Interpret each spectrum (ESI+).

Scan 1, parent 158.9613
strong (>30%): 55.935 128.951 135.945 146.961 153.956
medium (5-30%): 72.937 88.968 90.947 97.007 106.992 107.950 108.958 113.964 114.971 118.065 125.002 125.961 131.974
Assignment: Likely inorganic or metal-containing ion. Confidence 0.80. Retention time: 2.4 min.

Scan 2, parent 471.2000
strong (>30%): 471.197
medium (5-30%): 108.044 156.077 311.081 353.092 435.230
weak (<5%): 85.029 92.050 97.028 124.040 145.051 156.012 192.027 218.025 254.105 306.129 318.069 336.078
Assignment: Small ions: 124.040 C6H6NO2+, 92.050 C6H6N+, 85.029 C4H5O2+. No formula scored well. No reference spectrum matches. Retention time: 2.3 min.

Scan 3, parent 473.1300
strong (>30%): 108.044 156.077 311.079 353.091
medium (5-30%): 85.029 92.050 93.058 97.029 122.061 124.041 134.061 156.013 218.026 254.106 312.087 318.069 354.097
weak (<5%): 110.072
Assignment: Neutral losses: C6H10O5 to 311.079. Small ions: 122.061 C7H8NO+, 92.050 C6H6N+, 85.029 C4H5O2+. Candidate ion formulas, none certain: C21H21N4O9+ 0.09. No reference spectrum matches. Retention time: 2.3 min.

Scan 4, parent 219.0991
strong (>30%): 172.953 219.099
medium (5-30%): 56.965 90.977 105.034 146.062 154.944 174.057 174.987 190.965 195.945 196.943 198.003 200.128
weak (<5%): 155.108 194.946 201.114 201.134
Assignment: Ion formula C11H16NaO3+; adduct and structure open. Another ion of the same compound would help confirm this. Some main peaks are unassigned, so the spectrum may be mixed. Retention time: 2.4 min.

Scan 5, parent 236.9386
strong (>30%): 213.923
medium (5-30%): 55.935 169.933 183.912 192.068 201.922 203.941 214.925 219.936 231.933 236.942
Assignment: Likely inorganic or metal-containing ion. Confidence 0.80. Retention time: 2.5 min.

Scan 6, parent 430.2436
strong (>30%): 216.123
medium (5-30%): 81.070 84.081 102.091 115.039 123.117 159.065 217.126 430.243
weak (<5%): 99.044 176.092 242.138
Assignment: Main product ions: 216.123 C10H18NO4+, 159.065 C7H11O4+, 123.117 C9H15+, 115.039 C5H7O3+. Likely COC(=O)CCC(=O)OCCN1C(C)(C)CC(OC(=O)CCC(=O)OC)CC1(C)C (C21H35NO8, [M+H]+). Class: Carboxylic acids and derivatives. Confidence 0.78. Retention time: 2.4 min.
Candidates for C21H35NO8 [M+H]+, with the chance of each: COC(=O)CCC(=O)OCCN1C(C)(C)CC(OC(=O)CCC(=O)OC)CC1(C)C (0.78); none of these (0.22)

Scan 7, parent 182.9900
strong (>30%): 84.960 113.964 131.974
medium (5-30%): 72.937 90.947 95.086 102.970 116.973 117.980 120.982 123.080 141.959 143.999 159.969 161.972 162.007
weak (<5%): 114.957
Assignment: Likely inorganic or metal-containing ion. Confidence 0.80. Retention time: 2.6 min.

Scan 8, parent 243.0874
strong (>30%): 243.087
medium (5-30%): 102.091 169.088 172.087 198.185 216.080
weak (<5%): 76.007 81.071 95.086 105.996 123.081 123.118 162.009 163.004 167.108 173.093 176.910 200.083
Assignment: Main product ions: 200.083 C11H10N3O+, 172.087 C10H10N3+. Best structure, with high confidence: lumichrome, Cc1cc2nc3[nH]c(=O)[nH]c(=O)c3nc2cc1C (C12H10N4O2, [M+H]+). Retention time: 2.6 min.

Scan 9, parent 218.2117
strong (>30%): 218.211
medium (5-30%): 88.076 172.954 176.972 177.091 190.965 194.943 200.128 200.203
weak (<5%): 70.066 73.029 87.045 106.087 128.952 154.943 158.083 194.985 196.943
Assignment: Tentative composition C12H28NO2+. A better scan would help confirm this. Retention time: 2.6 min.

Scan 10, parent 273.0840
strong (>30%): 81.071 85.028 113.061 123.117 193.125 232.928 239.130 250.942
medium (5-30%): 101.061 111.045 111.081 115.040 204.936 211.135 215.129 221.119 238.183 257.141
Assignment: Small ions: 113.061 C6H9O2+, 85.028 C4H5O2+, 81.071 C6H9+. No formula scored well. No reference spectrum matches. Retention time: 2.5 min.

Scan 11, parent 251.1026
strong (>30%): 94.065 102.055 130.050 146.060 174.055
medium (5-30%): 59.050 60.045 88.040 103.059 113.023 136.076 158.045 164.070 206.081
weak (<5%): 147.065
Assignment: Neutral losses: CH3NO to 206.081. Fragments: 146.060 C9H8NO+, 130.050 C5H8NO3+, 102.055 C4H8NO2+, 94.065 C6H8N+. Tentatively methyl 4-(2-aminophenyl)-2-formamido-4-oxobutanoate, COC(=O)C(CC(=O)c1ccccc1N)NC=O or a related isomer (C12H14N2O4, [M+H]+). Confidence 0.51. Retention time: 2.5 min.
Candidates for C12H14N2O4 [M+H]+, with the chance of each: methyl 4-(2-aminophenyl)-2-formamido-4-oxobutanoate, COC(=O)C(CC(=O)c1ccccc1N)NC=O (0.34); none of these (0.66)

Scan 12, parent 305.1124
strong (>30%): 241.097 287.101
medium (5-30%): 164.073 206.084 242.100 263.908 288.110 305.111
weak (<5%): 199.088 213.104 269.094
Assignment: Neutral losses: H2O to 287.101, CH2O2 + H2O to 241.097. Assigned ions: 287.101 C15H15N2O4+, 241.097 C14H13N2O2+. Likely formula C15H16N2O5 ([M+H]+, ion C15H17N2O5+). Confidence 0.82. Retention time: 2.5 min.

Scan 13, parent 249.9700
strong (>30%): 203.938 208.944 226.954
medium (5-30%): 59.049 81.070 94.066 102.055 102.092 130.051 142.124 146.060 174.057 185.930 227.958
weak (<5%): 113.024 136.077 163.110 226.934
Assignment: Likely iron adduct ion: FeC5H10N2O4S+. Confidence 0.63. Retention time: 2.5 min.

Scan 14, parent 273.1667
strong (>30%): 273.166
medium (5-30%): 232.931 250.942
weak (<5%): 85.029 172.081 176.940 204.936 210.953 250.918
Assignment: Likely inorganic or metal-containing ion. Confidence 0.80. Retention time: 2.3 min.

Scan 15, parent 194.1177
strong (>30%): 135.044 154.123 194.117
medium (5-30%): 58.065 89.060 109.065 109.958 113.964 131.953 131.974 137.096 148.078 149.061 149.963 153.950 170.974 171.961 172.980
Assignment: Neutral losses: C3H9N to 135.044. Peaks explained: 137.096 C9H13O+, 135.044 C8H7O2+, 109.065 C7H9O+, 58.065 C3H8N+. Likely formula C11H15NO2 ([M+H]+, ion C11H16NO2+). Confidence 0.88. Retention time: 2.3 min.
Candidates for C11H15NO2 [M+H]+, with the chance of each: 1,3-Benzodioxolylbutanamine, CCC(N)Cc1ccc2c(c1)OCO2 (0.09); CNC(C)Cc1cccc(C(=O)O)c1 (in silico) (0.05); none of these (0.86)

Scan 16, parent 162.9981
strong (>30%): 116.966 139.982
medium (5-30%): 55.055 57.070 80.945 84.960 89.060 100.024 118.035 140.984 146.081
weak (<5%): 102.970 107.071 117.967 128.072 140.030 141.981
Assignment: Likely inorganic or metal-containing ion. Confidence 0.80. Retention time: 2.5 min.

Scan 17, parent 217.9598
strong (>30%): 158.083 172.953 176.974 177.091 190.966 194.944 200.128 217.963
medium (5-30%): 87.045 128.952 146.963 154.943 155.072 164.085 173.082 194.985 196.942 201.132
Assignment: Likely inorganic or metal-containing ion. Confidence 0.80. Retention time: 2.5 min.

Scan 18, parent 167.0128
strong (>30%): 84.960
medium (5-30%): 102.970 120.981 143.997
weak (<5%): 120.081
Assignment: Likely inorganic or metal-containing ion. Confidence 0.80. Retention time: 2.5 min.

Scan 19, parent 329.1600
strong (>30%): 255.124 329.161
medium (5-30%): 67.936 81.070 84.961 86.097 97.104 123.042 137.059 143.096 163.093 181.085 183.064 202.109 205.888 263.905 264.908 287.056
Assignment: Small ions: 86.097 C5H12N+, 81.070 C6H9+. Commonly read as 86.097 (leucine or isoleucine immonium), though other structures fit. Candidate ion formulas, none certain: C17H21N4O3+ 0.15. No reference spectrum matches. Retention time: 2.5 min.

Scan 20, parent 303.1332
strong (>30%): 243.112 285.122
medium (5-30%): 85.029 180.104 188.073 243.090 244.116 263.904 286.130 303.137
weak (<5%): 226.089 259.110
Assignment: Neutral losses: H2O to 285.122, C2H4O2 to 243.112. Tentative composition C16H19N2O4+. The call may need more than this one scan. Confidence 0.51. Retention time: 2.3 min.

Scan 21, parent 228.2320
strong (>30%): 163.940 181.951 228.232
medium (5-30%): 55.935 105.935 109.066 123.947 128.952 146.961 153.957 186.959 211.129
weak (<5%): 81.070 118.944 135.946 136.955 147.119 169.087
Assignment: Likely inorganic or metal-containing ion. Confidence 0.80. Retention time: 2.4 min.

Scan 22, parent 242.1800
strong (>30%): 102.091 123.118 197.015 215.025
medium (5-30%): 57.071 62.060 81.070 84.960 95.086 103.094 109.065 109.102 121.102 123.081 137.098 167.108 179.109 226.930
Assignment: No formula scored well. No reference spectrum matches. Retention time: 2.4 min.

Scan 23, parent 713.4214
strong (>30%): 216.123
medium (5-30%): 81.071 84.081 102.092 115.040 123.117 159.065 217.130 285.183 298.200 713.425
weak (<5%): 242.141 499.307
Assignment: Fragments: 216.123 C10H18NO4+, 84.081 C5H10N+. Tentative composition C36H61N2O12+. Confidence 0.67. Retention time: 2.5 min.

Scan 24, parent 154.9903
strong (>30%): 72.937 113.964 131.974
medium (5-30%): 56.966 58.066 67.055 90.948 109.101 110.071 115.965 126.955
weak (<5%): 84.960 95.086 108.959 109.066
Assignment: Likely inorganic or metal-containing ion. Confidence 0.80. Retention time: 2.4 min.

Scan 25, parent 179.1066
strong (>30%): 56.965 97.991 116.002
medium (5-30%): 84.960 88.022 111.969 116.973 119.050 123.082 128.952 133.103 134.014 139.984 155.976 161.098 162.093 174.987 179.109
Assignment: Likely formula C11H14O2 ([M+H]+, ion C11H15O2+). Some main peaks are unassigned, so the spectrum may be mixed. Retention time: 2.4 min.

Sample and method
Organism or sample type: Homo sapiens
Mass spectrometer: Q Exactive
Preparation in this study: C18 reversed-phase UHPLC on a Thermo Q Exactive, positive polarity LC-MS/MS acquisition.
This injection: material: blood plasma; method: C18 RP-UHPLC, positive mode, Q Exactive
Title: ONR HumanStudy
